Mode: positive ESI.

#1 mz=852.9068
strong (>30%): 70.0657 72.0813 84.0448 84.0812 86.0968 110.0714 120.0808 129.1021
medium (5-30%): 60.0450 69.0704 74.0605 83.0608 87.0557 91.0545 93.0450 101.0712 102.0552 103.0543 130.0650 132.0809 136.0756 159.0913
Low-mass fragments fit 159.0913 C10H11N2+, 132.0809 C9H10N+, 130.0650 C9H8N+, 120.0808 C8H10N+, 110.0714 C5H8N3+, 103.0543 C8H7+, 102.0552 C4H8NO2+, 101.0712 C4H9N2O+, 93.0450 C5H5N2+, 91.0545 C7H7+, 87.0557 C3H7N2O+, 86.0968 C5H12N+, 84.0812 C5H10N+, 84.0448 C4H6NO+, 83.0608 C4H7N2+, 74.0605 C3H8NO+, 72.0813 C4H10N+, 70.0657 C4H8N+, 69.0704 C5H9+, 60.0450 C2H6NO+. Possible markers: 120.0808 (phenylalanine immonium), 110.0714 (histidine immonium), 86.0968 (leucine or isoleucine immonium). RT = 2.6 min

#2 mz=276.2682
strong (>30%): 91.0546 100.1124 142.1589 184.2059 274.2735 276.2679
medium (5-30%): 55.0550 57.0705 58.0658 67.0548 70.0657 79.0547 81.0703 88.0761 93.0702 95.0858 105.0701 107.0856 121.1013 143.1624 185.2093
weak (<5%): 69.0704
Ion formula probably C19H34N+. The call may need more than this one scan. RT = 2.7 min.
Chance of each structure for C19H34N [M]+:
0.34 Benzyl-dimethyl-decylammonium, CCCCCCCCCC[N+](C)(C)Cc1ccccc1
0.66 something else
Assigned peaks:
55.0550 C4H7+
57.0705 C4H9+
58.0658 C3H8N+
67.0548 C5H7+
69.0704 C5H9+
70.0657 C4H8N+
79.0547 C6H7+
81.0703 C6H9+
91.0546 C7H7+
93.0702 C7H9+
95.0858 C7H11+
100.1124 C6H14N+
105.0701 C8H9+
107.0856 C8H11+
121.1013 C9H13+
142.1589 C9H20N+
184.2059 C12H26N+ loss of C7H8
276.2679 C19H34N+ precursor

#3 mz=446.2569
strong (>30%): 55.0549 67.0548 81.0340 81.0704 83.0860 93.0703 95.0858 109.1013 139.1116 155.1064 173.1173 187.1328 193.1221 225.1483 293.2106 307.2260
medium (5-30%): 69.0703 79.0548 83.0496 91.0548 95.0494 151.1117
Ion formula probably C22H40NO6S+. RT = 2.7 min.
Assigned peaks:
55.0549 C4H7+
67.0548 C5H7+
69.0703 C5H9+
79.0548 C6H7+
81.0340 C5H5O+
81.0704 C6H9+
83.0496 C5H7O+
83.0860 C6H11+
91.0548 C7H7+
93.0703 C7H9+
95.0494 C6H7O+
95.0858 C7H11+
109.1013 C8H13+
139.1116 C9H15O+
151.1117 C10H15O+
155.1064 C9H15O2+
173.1173 C9H17O3+
187.1328 C10H19O3+
193.1221 C12H17O2+
225.1483 C13H21O3+
293.2106 C18H29O3+
307.2260 C19H31O3+

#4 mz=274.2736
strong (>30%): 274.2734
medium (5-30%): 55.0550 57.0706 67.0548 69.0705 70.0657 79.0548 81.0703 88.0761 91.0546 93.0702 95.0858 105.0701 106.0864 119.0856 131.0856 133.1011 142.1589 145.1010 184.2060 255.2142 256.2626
Ion formula probably C16H36NO2+. RT = 2.7 min.
Chance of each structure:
0.26 Palmitic acid, CCCCCCCCCCCCCCCC(=O)O as [M+NH4]+
0.04 Lauryldiethanolamine, CCCCCCCCCCCCN(CCO)CCO as [M+H]+
0.03 Methyl pentadecanoate, CCCCCCCCCCCCCCC(=O)OC as [M+NH4]+
0.67 something else
Assigned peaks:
55.0550 C4H7+
57.0706 C4H9+
67.0548 C5H7+
69.0705 C5H9+
70.0657 C4H8N+
79.0548 C6H7+
81.0703 C6H9+
88.0761 C4H10NO+
93.0702 C7H9+
95.0858 C7H11+
106.0864 C4H12NO2+
142.1589 C9H20N+
184.2060 C12H26N+ loss of C4H10O2
274.2734 C16H36NO2+ precursor

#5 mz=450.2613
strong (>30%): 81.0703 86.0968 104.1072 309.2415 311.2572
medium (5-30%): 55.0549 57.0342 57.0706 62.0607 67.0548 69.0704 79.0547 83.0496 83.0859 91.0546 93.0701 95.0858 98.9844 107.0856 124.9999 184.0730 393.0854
Composition C21H41NO7P+; not identified further. RT = 2.8 min.
Assigned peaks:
55.0549 C4H7+
57.0342 C3H5O+
57.0706 C4H9+
62.0607 C2H8NO+
67.0548 C5H7+
69.0704 C5H9+
79.0547 C6H7+
81.0703 C6H9+
83.0496 C5H7O+
83.0859 C6H11+
86.0968 C5H12N+
91.0546 C7H7+
93.0701 C7H9+
95.0858 C7H11+
98.9844 H4O4P+
104.1072 C5H14NO+
107.0856 C8H11+
124.9999 C2H6O4P+
184.0730 C5H15NO4P+

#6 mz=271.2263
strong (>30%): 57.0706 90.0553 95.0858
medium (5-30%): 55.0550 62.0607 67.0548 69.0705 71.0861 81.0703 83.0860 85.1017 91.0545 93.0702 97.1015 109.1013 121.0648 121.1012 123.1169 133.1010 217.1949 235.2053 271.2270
Composition C16H31O3+; not identified further. RT = 3.0 min.
Assigned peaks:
55.0550 C4H7+
57.0706 C4H9+
67.0548 C5H7+
69.0705 C5H9+
71.0861 C5H11+
81.0703 C6H9+
83.0860 C6H11+
85.1017 C6H13+
91.0545 C7H7+
93.0702 C7H9+
95.0858 C7H11+
97.1015 C7H13+
109.1013 C8H13+
121.0648 C8H9O+
121.1012 C9H13+
123.1169 C9H15+
133.1010 C10H13+
217.1949 C16H25+ loss of 3 H2O
235.2053 C16H27O+ loss of 2 H2O
271.2270 C16H31O3+ precursor

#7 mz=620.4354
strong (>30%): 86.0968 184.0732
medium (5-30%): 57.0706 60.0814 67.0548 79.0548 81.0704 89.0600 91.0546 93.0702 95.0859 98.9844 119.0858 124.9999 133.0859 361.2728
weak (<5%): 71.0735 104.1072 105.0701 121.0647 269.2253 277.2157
Low-mass fragments fit 119.0858 C9H11+, 95.0859 C7H11+, 93.0702 C7H9+, 91.0546 C7H7+, 89.0600 C4H9O2+, 86.0968 C5H12N+, 81.0704 C6H9+, 79.0548 C6H7+, 67.0548 C5H7+, 60.0814 C3H10N+, 57.0706 C4H9+. RT = 3.0 min

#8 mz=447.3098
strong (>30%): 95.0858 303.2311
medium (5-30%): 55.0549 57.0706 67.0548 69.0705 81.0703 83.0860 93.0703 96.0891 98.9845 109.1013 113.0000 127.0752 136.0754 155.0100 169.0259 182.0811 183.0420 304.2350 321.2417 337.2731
Ion formula probably C27H43O5+. RT = 3.2 min.
Chance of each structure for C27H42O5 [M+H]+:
0.25 CC(C)CCCC(C)C1CCC2C(=CC(=O)OC3(C)CCC(O)CC3=O)C(=O)CCC21C
0.75 something else
Assigned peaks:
55.0549 C4H7+
57.0706 C4H9+
67.0548 C5H7+
69.0705 C5H9+
81.0703 C6H9+
83.0860 C6H11+
93.0703 C7H9+
95.0858 C7H11+
109.1013 C8H13+
127.0752 C7H11O2+
303.2311 C20H31O2+
321.2417 C20H33O3+
337.2731 C21H37O3+

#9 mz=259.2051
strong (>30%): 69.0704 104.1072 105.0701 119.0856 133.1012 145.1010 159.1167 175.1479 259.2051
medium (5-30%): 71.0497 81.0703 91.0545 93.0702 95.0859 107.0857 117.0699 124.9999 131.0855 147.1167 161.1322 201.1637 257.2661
Low-mass fragments fit 161.1322 C12H17+, 159.1167 C12H15+, 147.1167 C11H15+, 145.1010 C11H13+, 133.1012 C10H13+, 131.0855 C10H11+, 119.0856 C9H11+, 117.0699 C9H9+, 107.0857 C8H11+, 105.0701 C8H9+, 95.0859 C7H11+, 93.0702 C7H9+, 91.0545 C7H7+, 81.0703 C6H9+, 71.0497 C4H7O+, 69.0704 C5H9+. Possible markers: 91.0545 (benzyl or tropylium). RT = 3.2 min

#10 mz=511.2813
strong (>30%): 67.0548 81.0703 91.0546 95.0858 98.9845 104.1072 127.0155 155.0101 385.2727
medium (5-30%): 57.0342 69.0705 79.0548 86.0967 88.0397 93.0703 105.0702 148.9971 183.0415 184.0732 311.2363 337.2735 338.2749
Low-mass fragments fit 105.0702 C8H9+, 104.1072 C5H14NO+, 95.0858 C7H11+, 93.0703 C7H9+, 91.0546 C7H7+, 88.0397 C3H6NO2+, 86.0967 C5H12N+, 81.0703 C6H9+, 79.0548 C6H7+, 69.0705 C5H9+, 67.0548 C5H7+, 57.0342 C3H5O+. Possible markers: 104.1072 (choline), 91.0546 (benzyl or tropylium). RT = 3.3 min

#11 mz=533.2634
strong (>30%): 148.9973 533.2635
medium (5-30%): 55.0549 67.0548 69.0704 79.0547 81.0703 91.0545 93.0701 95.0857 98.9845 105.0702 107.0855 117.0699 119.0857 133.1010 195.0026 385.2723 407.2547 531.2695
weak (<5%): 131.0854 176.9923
C27H43NaO7P+; most likely C27H43O7P as [M+Na]+. No structure assigned. Class: Glycerophospholipids. RT = 3.3 min.
Chance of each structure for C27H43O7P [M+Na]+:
0.19 CCC=CCC=CCC=CCC=CCC=CCC=CCCC(=O)OCC(O)COP(=O)(O)OCC (in silico)
0.03 CCC=CCC=CCC=CCC=CCC=CCC=CCCC(=O)OCC(O)COP(=O)(OC)OC
0.78 something else
Assigned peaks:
55.0549 C4H7+
67.0548 C5H7+
69.0704 C5H9+
79.0547 C6H7+
81.0703 C6H9+
91.0545 C7H7+
93.0701 C7H9+
95.0857 C7H11+
105.0702 C8H9+
107.0855 C8H11+
117.0699 C9H9+
119.0857 C9H11+
131.0854 C10H11+
133.1010 C10H13+
148.9973 C2H7NaO4P+
176.9923 C3H7NaO5P+
195.0026 C3H9NaO6P+
385.2723 C23H38NaO3+
533.2635 C27H43NaO7P+ precursor

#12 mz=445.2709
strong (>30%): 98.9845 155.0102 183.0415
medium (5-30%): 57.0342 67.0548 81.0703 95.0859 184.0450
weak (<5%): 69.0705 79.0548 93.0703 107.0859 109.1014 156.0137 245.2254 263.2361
Ion formula probably C23H42O6P+. Another ion of the same compound would help confirm this. RT = 3.3 min.
Assigned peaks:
57.0342 C3H5O+
67.0548 C5H7+
81.0703 C6H9+
95.0859 C7H11+
98.9845 H4O4P+
155.0102 C3H8O5P+
183.0415 C5H12O5P+

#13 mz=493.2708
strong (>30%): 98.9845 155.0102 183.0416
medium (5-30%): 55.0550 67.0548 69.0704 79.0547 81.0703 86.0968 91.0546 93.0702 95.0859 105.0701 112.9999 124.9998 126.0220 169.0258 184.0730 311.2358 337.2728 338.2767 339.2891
Low-mass fragments fit 105.0701 C8H9+, 95.0859 C7H11+, 93.0702 C7H9+, 91.0546 C7H7+, 86.0968 C5H12N+, 81.0703 C6H9+, 79.0547 C6H7+, 69.0704 C5H9+, 67.0548 C5H7+, 55.0550 C4H7+. RT = 3.3 min

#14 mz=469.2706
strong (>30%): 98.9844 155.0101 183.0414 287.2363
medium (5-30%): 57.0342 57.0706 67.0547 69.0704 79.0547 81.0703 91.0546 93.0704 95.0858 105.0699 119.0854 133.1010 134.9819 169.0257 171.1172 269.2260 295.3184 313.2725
Ranked ion formulas (unconfirmed): C25H42O6P+ (score 0.52, explains 89%). The first would be C25H41O6P as [M+H]+. Assuming C25H42O6P+: assigned ions: 287.2363 C20H31O+, 269.2260 C20H29+, 183.0414 C5H12O5P+, 171.1172 C13H15+, 169.0257 C4H10O5P+, 155.0101 C3H8O5P+, 133.1010 C10H13+, 119.0854 C9H11+, 105.0699 C8H9+, 98.9844 H4O4P+, 95.0858 C7H11+, 93.0704 C7H9+, 91.0546 C7H7+, 81.0703 C6H9+, 79.0547 C6H7+, 69.0704 C5H9+, 67.0547 C5H7+, 57.0706 C4H9+, 57.0342 C3H5O+. RT = 3.4 min

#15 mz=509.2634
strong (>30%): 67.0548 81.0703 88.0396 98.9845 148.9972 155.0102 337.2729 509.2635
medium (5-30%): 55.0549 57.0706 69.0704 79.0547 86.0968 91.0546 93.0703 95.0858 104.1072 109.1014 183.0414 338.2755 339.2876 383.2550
Low-mass fragments fit 109.1014 C8H13+, 104.1072 C5H14NO+, 95.0858 C7H11+, 93.0703 C7H9+, 91.0546 C7H7+, 88.0396 C3H6NO2+, 86.0968 C5H12N+, 81.0703 C6H9+, 79.0547 C6H7+, 69.0704 C5H9+, 67.0548 C5H7+, 57.0706 C4H9+, 55.0549 C4H7+. Possible markers: 104.1072 (choline), 91.0546 (benzyl or tropylium). RT = 3.5 min

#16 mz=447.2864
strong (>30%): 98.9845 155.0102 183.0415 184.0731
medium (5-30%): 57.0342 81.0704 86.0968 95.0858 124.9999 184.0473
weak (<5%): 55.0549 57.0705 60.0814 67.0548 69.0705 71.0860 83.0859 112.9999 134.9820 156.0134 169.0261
Low-mass fragments fit 95.0858 C7H11+, 86.0968 C5H12N+, 81.0704 C6H9+, 57.0342 C3H5O+. RT = 3.7 min

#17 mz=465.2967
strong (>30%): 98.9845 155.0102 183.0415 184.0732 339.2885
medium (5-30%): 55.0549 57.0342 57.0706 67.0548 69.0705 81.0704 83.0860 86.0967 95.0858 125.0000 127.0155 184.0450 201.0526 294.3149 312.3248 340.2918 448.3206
Low-mass fragments fit 95.0858 C7H11+, 86.0967 C5H12N+, 83.0860 C6H11+, 81.0704 C6H9+, 69.0705 C5H9+, 67.0548 C5H7+, 57.0706 C4H9+, 57.0342 C3H5O+, 55.0549 C4H7+. RT = 3.7 min

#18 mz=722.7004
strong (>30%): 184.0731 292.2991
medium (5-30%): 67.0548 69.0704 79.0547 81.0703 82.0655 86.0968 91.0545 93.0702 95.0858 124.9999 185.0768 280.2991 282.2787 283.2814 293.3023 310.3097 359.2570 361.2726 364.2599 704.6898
Low-mass fragments fit 95.0858 C7H11+, 93.0702 C7H9+, 91.0545 C7H7+, 86.0968 C5H12N+, 82.0655 C5H8N+, 81.0703 C6H9+, 79.0547 C6H7+, 69.0704 C5H9+, 67.0548 C5H7+. Possible markers: 91.0545 (benzyl or tropylium). RT = 3.8 min

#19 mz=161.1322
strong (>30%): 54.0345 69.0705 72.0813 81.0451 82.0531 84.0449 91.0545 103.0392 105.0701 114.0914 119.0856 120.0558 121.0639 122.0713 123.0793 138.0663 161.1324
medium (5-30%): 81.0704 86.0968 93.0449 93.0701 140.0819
Precursor loses C3H6 to 119.0856, C4H8 to 105.0701, C5H8 to 93.0701. Low-mass fragments fit 119.0856 C9H11+, 105.0701 C8H9+, 93.0701 C7H9+, 91.0545 C7H7+, 81.0704 C6H9+, 69.0705 C5H9+. Possible markers: 91.0545 (benzyl or tropylium). RT = 3.9 min

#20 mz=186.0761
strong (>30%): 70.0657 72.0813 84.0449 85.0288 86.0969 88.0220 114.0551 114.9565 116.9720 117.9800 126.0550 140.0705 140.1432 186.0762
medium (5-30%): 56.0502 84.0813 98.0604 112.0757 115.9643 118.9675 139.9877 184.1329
Composition C8H12NO4+; not identified further. A better scan would help confirm this. RT = 4.5 min.
Assigned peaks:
56.0502 C3H6N+
70.0657 C4H8N+
72.0813 C4H10N+
84.0449 C4H6NO+
84.0813 C5H10N+
85.0288 C4H5O2+
86.0969 C5H12N+ loss of C3O4
98.0604 C5H8NO+ loss of C3H4O3
112.0757 C6H10NO+ loss of C2H2O3
114.0551 C5H8NO2+ loss of C3H4O2
126.0550 C6H8NO2+ loss of C2H4O2
140.0705 C7H10NO2+ loss of CH2O2

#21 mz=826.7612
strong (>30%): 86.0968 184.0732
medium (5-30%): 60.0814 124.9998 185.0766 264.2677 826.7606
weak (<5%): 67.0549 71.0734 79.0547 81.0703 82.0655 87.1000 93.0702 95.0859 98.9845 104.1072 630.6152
Low-mass fragments fit 86.0968 C5H12N+, 60.0814 C3H10N+. RT = 4.7 min

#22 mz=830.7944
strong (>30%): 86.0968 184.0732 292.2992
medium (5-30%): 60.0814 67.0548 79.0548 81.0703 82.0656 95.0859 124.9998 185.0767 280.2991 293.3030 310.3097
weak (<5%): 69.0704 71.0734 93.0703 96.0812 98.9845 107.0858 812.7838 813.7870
Low-mass fragments fit 95.0859 C7H11+, 86.0968 C5H12N+, 82.0656 C5H8N+, 81.0703 C6H9+, 79.0548 C6H7+, 67.0548 C5H7+, 60.0814 C3H10N+. RT = 4.8 min

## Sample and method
Sample origin: Mus musculus
Acquired on: Q Exactive Plus
Study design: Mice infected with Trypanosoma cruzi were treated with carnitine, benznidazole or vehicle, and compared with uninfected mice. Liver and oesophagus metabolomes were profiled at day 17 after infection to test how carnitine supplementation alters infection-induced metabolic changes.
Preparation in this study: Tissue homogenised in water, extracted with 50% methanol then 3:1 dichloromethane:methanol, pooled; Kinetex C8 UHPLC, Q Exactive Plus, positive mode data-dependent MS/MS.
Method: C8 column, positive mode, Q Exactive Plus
Time: 17 days after infection
Strain: C3H/HeJ
Treatment: infected, carnitine
Material: oesophagus
Health: acute Chagas disease
Title: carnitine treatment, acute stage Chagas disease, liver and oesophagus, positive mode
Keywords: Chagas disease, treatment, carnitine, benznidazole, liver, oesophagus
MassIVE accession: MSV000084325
